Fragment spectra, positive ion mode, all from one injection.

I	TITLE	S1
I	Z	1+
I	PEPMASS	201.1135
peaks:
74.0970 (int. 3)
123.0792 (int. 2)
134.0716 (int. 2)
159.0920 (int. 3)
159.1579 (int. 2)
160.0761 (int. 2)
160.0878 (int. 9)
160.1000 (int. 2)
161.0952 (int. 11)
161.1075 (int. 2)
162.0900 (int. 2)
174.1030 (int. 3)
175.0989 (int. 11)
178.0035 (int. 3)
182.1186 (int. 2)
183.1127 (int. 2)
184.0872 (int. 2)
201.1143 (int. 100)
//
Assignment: Composition C11H13N4+; not identified further. Confidence 0.93. It comes off at 11.1 min.
Peaks:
- m/z 201.1143 C11H13N4+ precursor
- m/z 184.0872 C11H10N3+
- m/z 174.1030 C10H12N3+
- m/z 162.0900 C8H10N4+•
- m/z 161.1075 C10H13N2+
- m/z 161.0952 C9H11N3+•
- m/z 160.1000 C10H12N2+•
- m/z 160.0878 C9H10N3+
- m/z 159.0920 C10H11N2+
- m/z 134.0716 C7H8N3+
- m/z 123.0792 C6H9N3+•

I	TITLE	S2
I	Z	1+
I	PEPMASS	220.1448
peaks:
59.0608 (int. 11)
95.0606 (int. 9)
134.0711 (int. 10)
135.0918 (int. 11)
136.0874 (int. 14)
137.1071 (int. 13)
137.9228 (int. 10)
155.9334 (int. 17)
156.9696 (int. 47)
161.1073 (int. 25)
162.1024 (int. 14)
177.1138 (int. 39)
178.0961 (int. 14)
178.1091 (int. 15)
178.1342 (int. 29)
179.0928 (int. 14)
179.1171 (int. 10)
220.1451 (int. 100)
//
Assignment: Ion formula probably C12H18N3O+. The call may need more than this one scan. Confidence 0.62. It comes off at 11.1 min.
Peaks:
- m/z 220.1451 C12H18N3O+ precursor
- m/z 179.1171 C10H15N2O+
- m/z 178.1342 C10H16N3+
- m/z 162.1024 C9H12N3+
- m/z 161.1073 C10H13N2+
- m/z 137.1071 C8H13N2+
- m/z 136.0874 C7H10N3+
- m/z 135.0918 C8H11N2+
- m/z 134.0711 C7H8N3+
- m/z 95.0606 C5H7N2+
- m/z 59.0608 C2H7N2+

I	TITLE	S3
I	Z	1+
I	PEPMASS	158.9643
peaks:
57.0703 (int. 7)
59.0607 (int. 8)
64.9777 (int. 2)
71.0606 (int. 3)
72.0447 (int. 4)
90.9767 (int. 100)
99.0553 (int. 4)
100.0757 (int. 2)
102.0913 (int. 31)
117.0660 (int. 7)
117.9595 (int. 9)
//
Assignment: Unassigned. It comes off at 11.1 min.

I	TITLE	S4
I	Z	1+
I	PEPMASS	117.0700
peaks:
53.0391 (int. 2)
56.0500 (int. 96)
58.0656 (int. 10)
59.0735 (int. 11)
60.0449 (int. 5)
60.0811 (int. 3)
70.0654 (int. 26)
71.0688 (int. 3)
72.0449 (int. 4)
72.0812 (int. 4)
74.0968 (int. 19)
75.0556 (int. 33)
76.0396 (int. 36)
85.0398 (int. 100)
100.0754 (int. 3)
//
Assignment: Unassigned. It comes off at 11.1 min.

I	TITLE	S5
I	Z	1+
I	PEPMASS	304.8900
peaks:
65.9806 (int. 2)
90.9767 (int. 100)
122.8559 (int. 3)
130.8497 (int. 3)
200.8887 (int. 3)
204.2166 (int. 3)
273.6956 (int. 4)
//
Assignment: Likely inorganic or metal-containing ion. Confidence 0.65. It comes off at 11.2 min.

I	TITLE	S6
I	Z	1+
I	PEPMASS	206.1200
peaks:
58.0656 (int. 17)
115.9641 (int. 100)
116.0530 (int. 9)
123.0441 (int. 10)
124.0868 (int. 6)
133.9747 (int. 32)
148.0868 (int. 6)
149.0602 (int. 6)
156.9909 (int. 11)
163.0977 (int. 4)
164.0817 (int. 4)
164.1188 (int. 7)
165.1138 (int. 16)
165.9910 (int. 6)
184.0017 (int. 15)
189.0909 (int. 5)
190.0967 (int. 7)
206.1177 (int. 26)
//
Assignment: Fragments with one fitting formula: 58.0656 C3H8N+. It comes off at 11.2 min.

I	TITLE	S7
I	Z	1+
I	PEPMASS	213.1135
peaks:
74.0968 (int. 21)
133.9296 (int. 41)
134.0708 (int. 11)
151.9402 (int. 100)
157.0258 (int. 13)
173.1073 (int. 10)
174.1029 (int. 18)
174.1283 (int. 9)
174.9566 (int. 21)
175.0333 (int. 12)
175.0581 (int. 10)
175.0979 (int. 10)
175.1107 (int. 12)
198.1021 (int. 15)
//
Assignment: Ion formula probably C12H13N4+. This ion alone may not settle the call. Much of the strong signal is not assigned to this ion. It comes off at 11.2 min.

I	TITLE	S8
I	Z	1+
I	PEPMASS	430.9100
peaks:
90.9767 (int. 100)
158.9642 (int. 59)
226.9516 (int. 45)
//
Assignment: Likely inorganic or metal-containing ion. Confidence 0.80. It comes off at 11.2 min.

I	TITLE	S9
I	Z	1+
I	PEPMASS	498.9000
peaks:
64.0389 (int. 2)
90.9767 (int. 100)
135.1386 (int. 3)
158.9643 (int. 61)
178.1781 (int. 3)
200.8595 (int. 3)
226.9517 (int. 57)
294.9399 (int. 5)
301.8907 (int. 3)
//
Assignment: Likely salt cluster ion: C7H3O10F6Na6+. Confidence 0.96. It comes off at 11.2 min.

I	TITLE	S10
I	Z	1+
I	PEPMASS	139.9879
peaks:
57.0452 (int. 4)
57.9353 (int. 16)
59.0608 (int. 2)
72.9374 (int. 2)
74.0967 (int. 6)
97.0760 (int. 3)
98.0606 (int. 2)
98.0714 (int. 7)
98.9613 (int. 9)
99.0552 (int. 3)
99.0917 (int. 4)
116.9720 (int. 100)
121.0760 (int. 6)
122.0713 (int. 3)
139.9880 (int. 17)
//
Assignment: Likely nickel adduct ion: NiC4H6N2+. Confidence 0.60. It comes off at 11.2 min.

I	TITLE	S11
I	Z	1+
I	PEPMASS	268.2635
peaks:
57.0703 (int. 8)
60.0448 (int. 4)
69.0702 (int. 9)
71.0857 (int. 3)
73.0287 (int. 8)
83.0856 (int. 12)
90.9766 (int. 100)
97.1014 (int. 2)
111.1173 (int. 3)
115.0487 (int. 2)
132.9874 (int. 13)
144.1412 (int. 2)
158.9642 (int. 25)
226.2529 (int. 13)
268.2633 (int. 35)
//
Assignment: Ion formula probably C17H34NO+. The call may need more than this one scan. Much of the strong signal is not assigned to this ion. It comes off at 11.3 min.

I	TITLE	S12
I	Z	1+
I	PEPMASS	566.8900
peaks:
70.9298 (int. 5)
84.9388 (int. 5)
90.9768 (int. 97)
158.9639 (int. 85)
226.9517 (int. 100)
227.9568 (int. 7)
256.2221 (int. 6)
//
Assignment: Likely inorganic or metal-containing ion. Confidence 0.80. It comes off at 11.3 min.

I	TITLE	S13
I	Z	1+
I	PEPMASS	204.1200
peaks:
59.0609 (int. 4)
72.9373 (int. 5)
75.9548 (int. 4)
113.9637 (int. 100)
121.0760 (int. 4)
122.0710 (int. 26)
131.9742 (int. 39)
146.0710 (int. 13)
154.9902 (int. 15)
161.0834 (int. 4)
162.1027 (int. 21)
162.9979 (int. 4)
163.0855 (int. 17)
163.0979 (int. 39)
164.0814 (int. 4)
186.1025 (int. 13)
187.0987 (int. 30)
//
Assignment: Fragments with one fitting formula: 122.0710 C6H8N3+. It comes off at 11.3 min.

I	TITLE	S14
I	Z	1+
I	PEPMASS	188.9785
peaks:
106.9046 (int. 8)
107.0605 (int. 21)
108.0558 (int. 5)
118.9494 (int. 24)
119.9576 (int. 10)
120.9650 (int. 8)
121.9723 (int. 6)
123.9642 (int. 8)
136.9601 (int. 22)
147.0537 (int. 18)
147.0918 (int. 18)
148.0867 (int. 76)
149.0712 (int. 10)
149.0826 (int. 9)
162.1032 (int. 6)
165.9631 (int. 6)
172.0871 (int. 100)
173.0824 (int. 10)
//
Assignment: No annotation. It comes off at 11.4 min.

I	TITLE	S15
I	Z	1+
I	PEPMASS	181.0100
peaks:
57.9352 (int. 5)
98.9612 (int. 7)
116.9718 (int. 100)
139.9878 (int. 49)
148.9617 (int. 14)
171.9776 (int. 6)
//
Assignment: Likely inorganic or metal-containing ion. Confidence 0.80. It comes off at 11.4 min.

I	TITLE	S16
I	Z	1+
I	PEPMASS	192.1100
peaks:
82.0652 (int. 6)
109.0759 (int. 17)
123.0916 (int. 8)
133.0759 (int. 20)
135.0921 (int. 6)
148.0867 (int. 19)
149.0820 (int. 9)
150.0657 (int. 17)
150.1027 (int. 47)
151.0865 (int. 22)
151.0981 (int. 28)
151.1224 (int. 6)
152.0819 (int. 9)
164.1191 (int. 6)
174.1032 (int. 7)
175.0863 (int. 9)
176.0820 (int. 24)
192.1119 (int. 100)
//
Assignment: Fragments with one fitting formula: 150.1027 C8H12N3+, 149.0820 C7H9N4+, 148.0867 C8H10N3+, 123.0916 C7H11N2+, 109.0759 C6H9N2+, 82.0652 C5H8N+. It comes off at 11.5 min.

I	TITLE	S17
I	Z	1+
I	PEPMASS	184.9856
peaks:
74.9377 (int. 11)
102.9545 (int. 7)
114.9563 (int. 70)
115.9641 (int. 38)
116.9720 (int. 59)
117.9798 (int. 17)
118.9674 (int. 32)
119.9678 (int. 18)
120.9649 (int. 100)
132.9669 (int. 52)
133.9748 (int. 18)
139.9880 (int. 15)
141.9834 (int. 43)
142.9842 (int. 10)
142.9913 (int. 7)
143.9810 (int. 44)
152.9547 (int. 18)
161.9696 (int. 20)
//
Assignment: Likely inorganic or metal-containing ion. Confidence 0.80. It comes off at 11.5 min.

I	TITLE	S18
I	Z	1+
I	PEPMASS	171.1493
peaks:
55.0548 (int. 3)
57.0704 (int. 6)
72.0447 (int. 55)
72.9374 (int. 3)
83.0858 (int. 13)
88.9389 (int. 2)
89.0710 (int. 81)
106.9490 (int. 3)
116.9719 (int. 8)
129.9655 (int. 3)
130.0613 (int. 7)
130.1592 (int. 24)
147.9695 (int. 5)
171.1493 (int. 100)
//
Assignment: [M+H]+ of C9H18N2O; a weak lead is 3-Cyclohexyl-1,1-dimethylurea, CN(C)C(=O)NC1CCCCC1 or something close to it. Confidence 0.50. It comes off at 11.5 min.
Ranked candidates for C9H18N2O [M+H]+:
- 3-Cyclohexyl-1,1-dimethylurea, CN(C)C(=O)NC1CCCCC1 27%
- not listed 73%
Peaks:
- m/z 171.1493 C9H19N2O+ precursor
- m/z 89.0710 C3H9N2O+
- m/z 83.0858 C6H11+
- m/z 72.0447 C3H6NO+
- m/z 57.0704 C4H9+

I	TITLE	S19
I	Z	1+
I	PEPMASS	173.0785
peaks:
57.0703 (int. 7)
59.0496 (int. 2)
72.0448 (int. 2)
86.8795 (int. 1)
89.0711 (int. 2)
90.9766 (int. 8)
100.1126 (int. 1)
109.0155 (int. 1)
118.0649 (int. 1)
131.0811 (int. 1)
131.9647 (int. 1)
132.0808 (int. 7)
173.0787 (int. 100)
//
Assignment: Ion formula probably C6H14NaO4+. It comes off at 11.5 min.

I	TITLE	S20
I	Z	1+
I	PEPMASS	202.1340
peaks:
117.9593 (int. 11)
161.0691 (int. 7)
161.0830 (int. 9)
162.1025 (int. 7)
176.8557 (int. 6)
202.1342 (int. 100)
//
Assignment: Ion formula probably C12H16N3+. It comes off at 11.6 min.

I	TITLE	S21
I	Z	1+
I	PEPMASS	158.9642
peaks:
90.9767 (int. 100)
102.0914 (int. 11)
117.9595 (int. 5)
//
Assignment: Likely inorganic or metal-containing ion. Confidence 0.80. It comes off at 11.7 min.

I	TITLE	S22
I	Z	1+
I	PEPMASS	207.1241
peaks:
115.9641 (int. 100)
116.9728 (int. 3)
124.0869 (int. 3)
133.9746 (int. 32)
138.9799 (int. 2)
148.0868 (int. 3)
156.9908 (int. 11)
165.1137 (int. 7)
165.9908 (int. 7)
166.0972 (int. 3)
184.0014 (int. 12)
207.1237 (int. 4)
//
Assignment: Composition C10H15N4O+; not identified further. This ion alone may not settle the call. Much of the strong signal is not assigned to this ion. It comes off at 11.7 min.

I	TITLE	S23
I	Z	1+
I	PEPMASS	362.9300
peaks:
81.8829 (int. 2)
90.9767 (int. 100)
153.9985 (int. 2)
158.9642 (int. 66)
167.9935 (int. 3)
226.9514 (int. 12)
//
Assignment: Likely salt cluster ion: C2H9O10SNa6+. Confidence 0.97. It comes off at 11.7 min.

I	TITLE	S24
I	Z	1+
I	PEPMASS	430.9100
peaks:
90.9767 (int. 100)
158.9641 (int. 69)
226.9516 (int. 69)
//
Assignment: Likely inorganic or metal-containing ion. Confidence 0.80. It comes off at 11.7 min.

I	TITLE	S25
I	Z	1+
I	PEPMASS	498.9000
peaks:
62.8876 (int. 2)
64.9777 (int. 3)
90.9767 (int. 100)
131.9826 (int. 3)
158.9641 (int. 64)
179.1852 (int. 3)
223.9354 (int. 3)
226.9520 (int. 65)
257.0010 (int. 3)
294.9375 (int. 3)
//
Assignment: Likely salt cluster ion: C7H3O10F6Na6+. Confidence 0.96. It comes off at 11.7 min.

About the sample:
Mass spectrometer: Q Exactive
Run type: blank
Method: C18 RP-UHPLC positive, Q Exactive
Project: cheese cultures - Jan 2018
